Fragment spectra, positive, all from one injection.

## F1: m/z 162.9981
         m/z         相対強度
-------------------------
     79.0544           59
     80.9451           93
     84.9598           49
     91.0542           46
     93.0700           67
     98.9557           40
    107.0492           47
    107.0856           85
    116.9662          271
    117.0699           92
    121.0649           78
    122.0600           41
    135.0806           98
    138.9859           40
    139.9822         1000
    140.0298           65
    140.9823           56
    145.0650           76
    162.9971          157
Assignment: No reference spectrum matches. No formula scored well. RT 61 s.

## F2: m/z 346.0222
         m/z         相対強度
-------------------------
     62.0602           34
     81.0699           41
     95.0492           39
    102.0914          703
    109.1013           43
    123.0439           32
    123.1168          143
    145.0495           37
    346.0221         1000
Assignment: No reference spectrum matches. No formula scored well. By mass alone: 145.0495 C6H9O4+, 123.1168 C9H15+, 109.1013 C8H13+, 102.0914 C5H12NO+, 95.0492 C6H7O+, 81.0699 C6H9+. RT 65 s.

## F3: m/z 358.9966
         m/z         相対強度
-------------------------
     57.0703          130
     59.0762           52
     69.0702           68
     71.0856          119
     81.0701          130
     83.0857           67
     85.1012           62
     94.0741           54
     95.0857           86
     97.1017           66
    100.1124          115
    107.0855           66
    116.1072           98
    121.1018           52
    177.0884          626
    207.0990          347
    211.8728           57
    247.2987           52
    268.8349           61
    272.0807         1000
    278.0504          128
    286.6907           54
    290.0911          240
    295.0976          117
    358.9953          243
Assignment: Ion formula probably C12H14Cl2KN2O4+. Another ion of the same compound would help confirm this. Some main peaks are unassigned, so the spectrum may be mixed. RT 68 s.

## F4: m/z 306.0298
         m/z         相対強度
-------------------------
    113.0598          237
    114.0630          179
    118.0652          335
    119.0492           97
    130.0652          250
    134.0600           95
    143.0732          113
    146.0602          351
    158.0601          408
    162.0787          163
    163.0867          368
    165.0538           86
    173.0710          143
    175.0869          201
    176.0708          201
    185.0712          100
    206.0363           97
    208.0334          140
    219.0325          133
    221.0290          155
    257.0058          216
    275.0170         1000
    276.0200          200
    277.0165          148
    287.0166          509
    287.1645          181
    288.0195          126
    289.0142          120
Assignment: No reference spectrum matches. No formula scored well. By mass alone: 118.0652 C8H8N+, 113.0598 C6H9O2+. RT 68 s.

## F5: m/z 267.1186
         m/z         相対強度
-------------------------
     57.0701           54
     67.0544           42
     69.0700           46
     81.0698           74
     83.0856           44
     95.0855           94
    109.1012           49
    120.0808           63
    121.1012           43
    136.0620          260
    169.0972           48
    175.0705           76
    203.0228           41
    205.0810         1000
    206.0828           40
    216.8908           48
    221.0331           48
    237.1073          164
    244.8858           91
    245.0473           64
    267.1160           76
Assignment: Ion formula probably C8H16N6NaO3+. A better scan would help confirm this. Estimated probability 0.67. RT 69 s.
Candidates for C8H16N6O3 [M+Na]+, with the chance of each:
  0.29 COCN(COC)c1nc(N)nc(NCO)n1
  0.06 COCNc1nc(NCO)nc(NCOC)n1
  0.03 COCNc1nc(N)nc(N(CO)COC)n1
  0.62 something else

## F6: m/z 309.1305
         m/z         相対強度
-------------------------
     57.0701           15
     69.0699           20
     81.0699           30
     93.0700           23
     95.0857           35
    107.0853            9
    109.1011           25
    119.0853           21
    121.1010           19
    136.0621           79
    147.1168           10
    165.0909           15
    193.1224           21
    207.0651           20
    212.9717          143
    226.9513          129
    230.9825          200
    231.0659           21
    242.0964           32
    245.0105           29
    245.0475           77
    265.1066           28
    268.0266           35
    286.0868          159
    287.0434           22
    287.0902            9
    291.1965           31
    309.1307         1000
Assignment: Ion formula probably C14H22NaO6+. A better scan would help confirm this. RT 71 s.

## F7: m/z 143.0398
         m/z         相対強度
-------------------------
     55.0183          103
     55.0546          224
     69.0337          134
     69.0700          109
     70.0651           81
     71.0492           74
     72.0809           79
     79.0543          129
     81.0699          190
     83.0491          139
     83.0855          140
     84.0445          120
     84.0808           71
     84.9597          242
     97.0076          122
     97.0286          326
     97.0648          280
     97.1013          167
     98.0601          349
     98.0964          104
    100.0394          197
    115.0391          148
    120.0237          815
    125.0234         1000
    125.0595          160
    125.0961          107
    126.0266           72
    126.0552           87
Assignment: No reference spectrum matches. No formula scored well. By mass alone: 98.0601 C5H8NO+, 97.0648 C6H9O+, 84.0445 C4H6NO+, 83.0491 C5H7O+, 81.0699 C6H9+, 79.0543 C6H7+, 69.0700 C5H9+, 69.0337 C4H5O+. RT 71 s.

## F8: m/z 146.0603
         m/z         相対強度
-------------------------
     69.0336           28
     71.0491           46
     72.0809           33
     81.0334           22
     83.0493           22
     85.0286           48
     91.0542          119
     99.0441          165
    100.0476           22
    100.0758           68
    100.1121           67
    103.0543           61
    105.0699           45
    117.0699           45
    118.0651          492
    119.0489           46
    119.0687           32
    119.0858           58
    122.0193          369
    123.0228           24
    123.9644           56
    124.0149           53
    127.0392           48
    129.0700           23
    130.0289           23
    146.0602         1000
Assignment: Ion formula probably C9H8NO+. RT 72 s.

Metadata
Organism: Alternaria
Instrument: Q Exactive
Study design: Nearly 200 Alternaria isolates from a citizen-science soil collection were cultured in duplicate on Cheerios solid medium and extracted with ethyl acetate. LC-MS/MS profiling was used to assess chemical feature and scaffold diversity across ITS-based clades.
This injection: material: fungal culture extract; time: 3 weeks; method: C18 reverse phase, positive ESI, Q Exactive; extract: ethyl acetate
Dataset: Chemical and Genetic Fungal Diversity
Accession: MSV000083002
